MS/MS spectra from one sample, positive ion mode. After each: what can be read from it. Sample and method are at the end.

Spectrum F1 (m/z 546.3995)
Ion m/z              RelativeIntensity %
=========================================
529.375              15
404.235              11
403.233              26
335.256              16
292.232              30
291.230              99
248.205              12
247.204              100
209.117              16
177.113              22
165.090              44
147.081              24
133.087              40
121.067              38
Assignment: Tentatively CCCCCCCCCc1ccc(OCCOCCOCCOCCOCCOCCOCCO)cc1 or a related isomer (C29H52O8, [M+NH4]+). Estimated probability 0.51. RT = 8.5 min.
Possible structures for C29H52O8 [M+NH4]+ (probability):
- 21% CCCCCCCCCc1ccc(OCCOCCOCCOCCOCCOCCOCCO)cc1
- 17% CCCCCCC(C)(C)c1ccc(OCCOCCOCCOCCOCCOCCOCCO)cc1
- 62% not listed
Peaks:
- 121.067 C8H9O+
- 147.081 C10H11O+
- 165.090 C10H13O2+
- 209.117 C12H17O3+
- 247.204 C17H27O+
- 291.230 C19H31O2+
- 403.233 C20H35O8+ loss of C9H21N
- 529.375 C29H53O8+ loss of NH3

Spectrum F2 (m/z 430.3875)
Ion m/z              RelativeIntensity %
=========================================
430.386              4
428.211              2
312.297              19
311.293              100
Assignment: Tentatively bis(2-hydroxyethyl)-methyl-(2-octadecanoyloxyethyl)azanium, CCCCCCCCCCCCCCCCCC(=O)OCC[N+](C)(CCO)CCO or a related isomer (C25H52NO4, [M]+). Estimated probability 0.62. RT = 9.0 min.
Possible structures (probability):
- 62% bis(2-hydroxyethyl)-methyl-(2-octadecanoyloxyethyl)azanium, CCCCCCCCCCCCCCCCCC(=O)OCC[N+](C)(CCO)CCO as [M]+
- 4% 2-(2-prop-2-enoxyethoxy)ethyl octadecanoate, C=CCOCCOCCOC(=O)CCCCCCCCCCCCCCCCC as [M+NH4]+
- 3% 2-[2-[2-(methylamino)ethoxy]ethoxy]ethyl octadecanoate, CCCCCCCCCCCCCCCCCC(=O)OCCOCCOCCNC as [M+H]+
- 31% not listed
Peaks:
- 311.293 C20H39O2+ loss of C5H13NO2
- 430.386 precursor

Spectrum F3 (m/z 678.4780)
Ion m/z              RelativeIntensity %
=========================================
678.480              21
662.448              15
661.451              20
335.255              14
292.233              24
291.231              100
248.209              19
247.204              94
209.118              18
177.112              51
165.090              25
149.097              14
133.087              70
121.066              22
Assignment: Tentatively CCCCCCCCCc1ccc(OCCOCCOCCOCCOCCOCCOCCOCCOCCOCCO)cc1 or a related isomer (C35H64O11, [M+NH4]+). Estimated probability 0.50. RT = 8.4 min.
Possible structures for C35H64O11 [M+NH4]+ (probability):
- 27% CCCCCCCCCc1ccc(OCCOCCOCCOCCOCCOCCOCCOCCOCCOCCO)cc1
- 16% CCCCCCC(C)(C)c1ccc(OCCOCCOCCOCCOCCOCCOCCOCCOCCOCCO)cc1
- 4% CC(C)CC(C)CC(C)c1ccc(OCCOCCOCCOCCOCCOCCOCCOCCOCCOCCO)cc1
- 53% not listed
Peaks:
- 121.066 C8H9O+
- 149.097 C10H13O+
- 165.090 C10H13O2+
- 209.118 C12H17O3+
- 247.204 C17H27O+
- 291.231 C19H31O2+
- 335.255 C21H35O3+
- 661.451 C35H65O11+ loss of NH3
- 662.448 C34H64NO11+ loss of CH4
- 678.480 precursor

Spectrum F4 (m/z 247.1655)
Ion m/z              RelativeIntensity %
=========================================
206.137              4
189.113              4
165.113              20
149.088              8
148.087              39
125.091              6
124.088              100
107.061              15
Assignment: Tentative composition C12H19N6+. Estimated probability 0.74. RT = 14.2 min.
Peaks:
- 107.061 C6H7N2+ loss of C6H12N4
- 124.088 C6H10N3+ loss of C6H9N3
- 148.087 C8H10N3+ loss of C4H9N3
- 165.113 C8H13N4+ loss of C4H6N2

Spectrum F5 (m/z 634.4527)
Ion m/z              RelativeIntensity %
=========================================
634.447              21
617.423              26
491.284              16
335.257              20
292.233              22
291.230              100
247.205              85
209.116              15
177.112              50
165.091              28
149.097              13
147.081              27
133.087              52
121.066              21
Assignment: Tentatively Nonoxynol-9, CCCCCCCCCc1ccc(OCCOCCOCCOCCOCCOCCOCCOCCOCCO)cc1 (C33H60O10, [M+NH4]+). Likely class: Phenol ethers. Estimated probability 0.53. RT = 8.5 min.
Possible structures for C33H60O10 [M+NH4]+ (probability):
- 53% Nonoxynol-9, CCCCCCCCCc1ccc(OCCOCCOCCOCCOCCOCCOCCOCCOCCO)cc1
- 7% CCC(C)CCC(CC)c1ccc(OCCOCCOCCOCCOCCOCCOCCOCCOCCO)cc1
- 6% CCC(C)CC(C)(CC)c1ccc(OCCOCCOCCOCCOCCOCCOCCOCCOCCO)cc1
- 5% CCCCCCC(C)(C)c1ccc(OCCOCCOCCOCCOCCOCCOCCOCCOCCO)cc1
- 29% not listed
Peaks:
- 121.066 C8H9O+
- 147.081 C10H11O+
- 149.097 C10H13O+
- 165.091 C10H13O2+
- 209.116 C12H17O3+
- 247.205 C17H27O+
- 291.230 C19H31O2+
- 335.257 C21H35O3+
- 491.284 C24H43O10+ loss of C9H21N
- 617.423 C33H61O10+ loss of NH3
- 634.447 precursor

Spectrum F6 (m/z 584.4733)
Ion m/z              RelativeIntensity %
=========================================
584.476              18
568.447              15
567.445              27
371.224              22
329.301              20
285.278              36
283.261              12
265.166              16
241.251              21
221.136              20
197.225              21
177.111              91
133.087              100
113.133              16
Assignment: Tentatively CCCCCCCCCCCCCCOCCOCCOCCOCCOCCOCCOCCOCCO or a related isomer (C30H62O9, [M+NH4]+). Likely class: Organooxygen compounds. Estimated probability 0.51. RT = 9.6 min.
Possible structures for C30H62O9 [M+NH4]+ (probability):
- 51% CCCCCCCCCCCCCCOCCOCCOCCOCCOCCOCCOCCOCCO
- 49% not listed
Peaks:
- 113.133 C8H17+
- 197.225 C14H29+
- 241.251 C16H33O+
- 265.166 C12H25O6+
- 283.261 C18H35O2+
- 285.278 C18H37O2+
- 371.224 C16H35O9+
- 567.445 C30H63O9+ loss of NH3
- 568.447 C29H62NO9+ loss of CH4
- 584.476 precursor

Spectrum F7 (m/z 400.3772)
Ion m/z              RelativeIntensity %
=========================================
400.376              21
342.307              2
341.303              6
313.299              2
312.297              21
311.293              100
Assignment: Tentatively 2-hydroxyethyl-dimethyl-(2-octadecanoyloxyethyl)azanium, CCCCCCCCCCCCCCCCCC(=O)OCC[N+](C)(C)CCO or a related isomer (C24H50NO3, [M]+). Estimated probability 0.59. RT = 9.1 min.
Possible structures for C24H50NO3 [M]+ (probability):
- 59% 2-hydroxyethyl-dimethyl-(2-octadecanoyloxyethyl)azanium, CCCCCCCCCCCCCCCCCC(=O)OCC[N+](C)(C)CCO
- 41% not listed
Peaks:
- 311.293 C20H39O2+ loss of C4H11NO
- 341.303 C21H41O3+ loss of C3H9N
- 400.376 precursor

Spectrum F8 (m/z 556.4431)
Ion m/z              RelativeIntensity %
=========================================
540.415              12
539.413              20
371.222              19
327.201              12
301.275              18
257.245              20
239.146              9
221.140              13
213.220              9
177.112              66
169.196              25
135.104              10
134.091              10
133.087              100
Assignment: Tentatively Octaethylene glycol monododecyl ether, CCCCCCCCCCCCOCCOCCOCCOCCOCCOCCOCCOCCO or a related isomer (C28H58O9, [M+NH4]+). Likely class: Organooxygen compounds. Estimated probability 0.60. RT = 8.7 min.
Possible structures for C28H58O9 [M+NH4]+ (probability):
- 60% Octaethylene glycol monododecyl ether, CCCCCCCCCCCCOCCOCCOCCOCCOCCOCCOCCOCCO
- 40% not listed
Peaks:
- 169.196 C12H25+
- 213.220 C14H29O+
- 239.146 C10H23O6+
- 257.245 C16H33O2+
- 301.275 C18H37O3+
- 327.201 C14H31O8+
- 539.413 C28H59O9+ loss of NH3
- 540.415 C27H58NO9+ loss of CH4

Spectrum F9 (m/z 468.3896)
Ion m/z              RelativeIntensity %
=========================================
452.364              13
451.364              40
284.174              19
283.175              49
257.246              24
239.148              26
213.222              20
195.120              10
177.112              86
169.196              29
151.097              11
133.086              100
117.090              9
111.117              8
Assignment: Tentatively Hexaethylene glycol monododecyl ether, CCCCCCCCCCCCOCCOCCOCCOCCOCCOCCO or a related isomer (C24H50O7, [M+NH4]+). Likely class: Organooxygen compounds. Estimated probability 0.53. RT = 8.8 min.
Possible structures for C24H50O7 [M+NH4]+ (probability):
- 53% Hexaethylene glycol monododecyl ether, CCCCCCCCCCCCOCCOCCOCCOCCOCCOCCO
- 47% not listed
Peaks:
- 111.117 C8H15+
- 117.090 C6H13O2+
- 151.097 C6H15O4+
- 169.196 C12H25+
- 213.222 C14H29O+
- 239.148 C10H23O6+
- 257.246 C16H33O2+
- 283.175 C12H27O7+ loss of C12H27N
- 451.364 C24H51O7+ loss of NH3

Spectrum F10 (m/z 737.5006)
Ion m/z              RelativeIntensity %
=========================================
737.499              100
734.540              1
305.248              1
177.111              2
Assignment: Tentatively CCCCCCCCCCCCOCCOCCOCCOCCOCCOCCOCCOCCOCCOCCOCCOCCO or a related isomer (C36H74O13, [M+Na]+). A better scan would help confirm this. Estimated probability 0.63. RT = 8.6 min.
Possible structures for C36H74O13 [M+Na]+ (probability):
- 63% CCCCCCCCCCCCOCCOCCOCCOCCOCCOCCOCCOCCOCCOCCOCCOCCO
- 37% not listed

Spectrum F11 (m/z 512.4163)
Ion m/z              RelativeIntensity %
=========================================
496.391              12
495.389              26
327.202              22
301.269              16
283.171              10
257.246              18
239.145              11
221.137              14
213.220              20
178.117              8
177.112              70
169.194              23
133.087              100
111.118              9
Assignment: Tentatively Dodecylheptaglycol, CCCCCCCCCCCCOCCOCCOCCOCCOCCOCCOCCO or a related isomer (C26H54O8, [M+NH4]+). Likely class: Organooxygen compounds. Estimated probability 0.64. RT = 8.8 min.
Possible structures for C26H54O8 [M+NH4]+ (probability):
- 64% Dodecylheptaglycol, CCCCCCCCCCCCOCCOCCOCCOCCOCCOCCOCCO
- 36% not listed
Peaks:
- 111.118 C8H15+
- 169.194 C12H25+
- 213.220 C14H29O+
- 257.246 C16H33O2+
- 327.202 C14H31O8+ loss of C12H27N
- 495.389 C26H55O8+ loss of NH3

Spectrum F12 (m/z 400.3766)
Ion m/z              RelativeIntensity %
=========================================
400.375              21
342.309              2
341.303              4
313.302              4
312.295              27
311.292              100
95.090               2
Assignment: Tentatively 2-hydroxyethyl-dimethyl-(2-octadecanoyloxyethyl)azanium, CCCCCCCCCCCCCCCCCC(=O)OCC[N+](C)(C)CCO or a related isomer (C24H50NO3, [M]+). Estimated probability 0.59. RT = 9.2 min.
Possible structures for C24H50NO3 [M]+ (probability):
- 59% 2-hydroxyethyl-dimethyl-(2-octadecanoyloxyethyl)azanium, CCCCCCCCCCCCCCCCCC(=O)OCC[N+](C)(C)CCO
- 41% not listed
Peaks:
- 311.292 C20H39O2+ loss of C4H11NO
- 341.303 C21H41O3+ loss of C3H9N
- 400.375 precursor

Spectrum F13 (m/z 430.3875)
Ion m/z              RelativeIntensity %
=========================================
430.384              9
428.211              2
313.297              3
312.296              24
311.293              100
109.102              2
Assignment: Tentatively bis(2-hydroxyethyl)-methyl-(2-octadecanoyloxyethyl)azanium, CCCCCCCCCCCCCCCCCC(=O)OCC[N+](C)(CCO)CCO or a related isomer (C25H52NO4, [M]+). Estimated probability 0.62. RT = 8.9 min.
Possible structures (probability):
- 62% bis(2-hydroxyethyl)-methyl-(2-octadecanoyloxyethyl)azanium, CCCCCCCCCCCCCCCCCC(=O)OCC[N+](C)(CCO)CCO as [M]+
- 4% 2-(2-prop-2-enoxyethoxy)ethyl octadecanoate, C=CCOCCOCCOC(=O)CCCCCCCCCCCCCCCCC as [M+NH4]+
- 3% 2-[2-[2-(methylamino)ethoxy]ethoxy]ethyl octadecanoate, CCCCCCCCCCCCCCCCCC(=O)OCCOCCOCCNC as [M+H]+
- 31% not listed
Peaks:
- 311.293 C20H39O2+ loss of C5H13NO2
- 430.384 precursor

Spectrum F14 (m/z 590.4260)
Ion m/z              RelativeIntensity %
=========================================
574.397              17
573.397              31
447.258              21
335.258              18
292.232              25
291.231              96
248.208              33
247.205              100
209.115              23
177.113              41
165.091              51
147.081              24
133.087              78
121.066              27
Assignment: Tentatively CCCCCCCCCc1ccc(OCCOCCOCCOCCOCCOCCOCCOCCO)cc1 or a related isomer (C31H56O9, [M+NH4]+). Likely class: Benzene and substituted derivatives. Estimated probability 0.52. RT = 8.5 min.
Possible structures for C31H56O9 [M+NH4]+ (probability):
- 19% CCCCCCC(C)(C)c1ccc(OCCOCCOCCOCCOCCOCCOCCOCCO)cc1
- 19% CCCCCCCCCc1ccc(OCCOCCOCCOCCOCCOCCOCCOCCO)cc1
- 62% not listed
Peaks:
- 121.066 C8H9O+
- 147.081 C10H11O+
- 165.091 C10H13O2+
- 209.115 C12H17O3+
- 247.205 C17H27O+
- 291.231 C19H31O2+
- 447.258 C22H39O9+ loss of C9H21N
- 573.397 C31H57O9+ loss of NH3
- 574.397 C30H56NO9+ loss of CH4

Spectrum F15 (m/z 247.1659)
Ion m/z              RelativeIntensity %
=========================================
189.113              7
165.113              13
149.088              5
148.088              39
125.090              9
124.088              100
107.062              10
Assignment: Tentative composition C12H19N6+. Estimated probability 0.74. RT = 14.3 min.
Peaks:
- 107.062 C6H7N2+ loss of C6H12N4
- 124.088 C6H10N3+ loss of C6H9N3
- 148.088 C8H10N3+ loss of C4H9N3
- 165.113 C8H13N4+ loss of C4H6N2
- 189.113 C10H13N4+ loss of C2H6N2

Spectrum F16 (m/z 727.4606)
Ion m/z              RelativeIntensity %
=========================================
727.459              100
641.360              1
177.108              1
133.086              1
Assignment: Tentative composition C37H68NaO12+. This ion alone may not settle the call. RT = 8.4 min

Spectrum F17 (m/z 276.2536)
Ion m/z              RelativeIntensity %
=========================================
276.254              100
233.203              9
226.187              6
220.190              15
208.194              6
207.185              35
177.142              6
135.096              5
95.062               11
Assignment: Neutral losses: C4H8 to 220.190. Formula: undetermined. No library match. RT = 8.1 min

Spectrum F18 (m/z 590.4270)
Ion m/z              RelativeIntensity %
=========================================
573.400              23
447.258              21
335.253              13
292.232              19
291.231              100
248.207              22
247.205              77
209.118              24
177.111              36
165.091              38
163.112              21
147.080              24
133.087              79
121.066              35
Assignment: Tentatively CCCCCCCCCc1ccc(OCCOCCOCCOCCOCCOCCOCCOCCO)cc1 or a related isomer (C31H56O9, [M+NH4]+). Likely class: Benzene and substituted derivatives. Estimated probability 0.52. RT = 8.5 min.
Possible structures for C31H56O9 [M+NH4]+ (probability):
- 19% CCCCCCC(C)(C)c1ccc(OCCOCCOCCOCCOCCOCCOCCOCCO)cc1
- 19% CCCCCCCCCc1ccc(OCCOCCOCCOCCOCCOCCOCCOCCO)cc1
- 62% not listed
Peaks:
- 121.066 C8H9O+
- 147.080 C10H11O+
- 163.112 C11H15O+
- 165.091 C10H13O2+
- 209.118 C12H17O3+
- 247.205 C17H27O+
- 291.231 C19H31O2+
- 447.258 C22H39O9+ loss of C9H21N
- 573.400 C31H57O9+ loss of NH3

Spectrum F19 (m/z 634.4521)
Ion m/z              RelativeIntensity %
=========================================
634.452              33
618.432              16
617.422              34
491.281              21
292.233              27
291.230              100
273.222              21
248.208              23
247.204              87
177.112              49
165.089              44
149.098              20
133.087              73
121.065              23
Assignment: Tentatively Nonoxynol-9, CCCCCCCCCc1ccc(OCCOCCOCCOCCOCCOCCOCCOCCOCCO)cc1 (C33H60O10, [M+NH4]+). Likely class: Phenol ethers. Estimated probability 0.53. RT = 8.4 min.
Possible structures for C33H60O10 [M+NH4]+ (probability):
- 53% Nonoxynol-9, CCCCCCCCCc1ccc(OCCOCCOCCOCCOCCOCCOCCOCCOCCO)cc1
- 7% CCC(C)CCC(CC)c1ccc(OCCOCCOCCOCCOCCOCCOCCOCCOCCO)cc1
- 6% CCC(C)CC(C)(CC)c1ccc(OCCOCCOCCOCCOCCOCCOCCOCCOCCO)cc1
- 5% CCCCCCC(C)(C)c1ccc(OCCOCCOCCOCCOCCOCCOCCOCCOCCO)cc1
- 29% not listed
Peaks:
- 121.065 C8H9O+
- 165.089 C10H13O2+
- 247.204 C17H27O+
- 273.222 C19H29O+
- 291.230 C19H31O2+
- 491.281 C24H43O10+ loss of C9H21N
- 617.422 C33H61O10+ loss of NH3
- 634.452 precursor

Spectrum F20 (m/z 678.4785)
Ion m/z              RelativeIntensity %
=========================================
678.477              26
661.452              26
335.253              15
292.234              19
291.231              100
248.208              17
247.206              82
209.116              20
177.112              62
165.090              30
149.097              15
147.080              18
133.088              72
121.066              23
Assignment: Tentative composition C35H68NO11+. Estimated probability 0.78. RT = 8.5 min.
Peaks:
- 121.066 C8H9O+
- 147.080 C10H11O+
- 149.097 C10H13O+
- 165.090 C10H13O2+
- 209.116 C12H17O3+
- 247.206 C17H27O+
- 291.231 C19H31O2+
- 661.452 C35H65O11+ loss of NH3
- 678.477 precursor

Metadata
Organism listed for the study: Homo sapiens
Mass spectrometer: maXis
Material: child mattress dust
Health: asthma
Title: Mattress Dust
Tags: asthma
Accession: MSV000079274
